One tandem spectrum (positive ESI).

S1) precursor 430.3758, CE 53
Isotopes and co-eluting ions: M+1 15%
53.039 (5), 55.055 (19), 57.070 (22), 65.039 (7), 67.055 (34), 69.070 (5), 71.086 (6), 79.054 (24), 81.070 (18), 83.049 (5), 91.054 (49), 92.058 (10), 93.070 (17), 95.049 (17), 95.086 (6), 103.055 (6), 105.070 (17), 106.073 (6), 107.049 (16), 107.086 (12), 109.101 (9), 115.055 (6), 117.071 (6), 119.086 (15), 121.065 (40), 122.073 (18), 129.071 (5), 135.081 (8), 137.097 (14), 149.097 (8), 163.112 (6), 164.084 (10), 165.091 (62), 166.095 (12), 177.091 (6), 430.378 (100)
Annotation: The ion is C29H49O2+. What was isolated is the M+1 isotope of that ion. Retention time: 0.9 min.

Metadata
Organism or sample type: Rattus norvegicus
Mass spectrometer: Thermo Q Exactive Orbitrap
Treatment: fluoxetine
Health: chronic social isolation (depression model)
Material: serum
Dose: 15 mg/kg/day
Time: 3 weeks treatment
Sample: group: Chronic social isolation
Data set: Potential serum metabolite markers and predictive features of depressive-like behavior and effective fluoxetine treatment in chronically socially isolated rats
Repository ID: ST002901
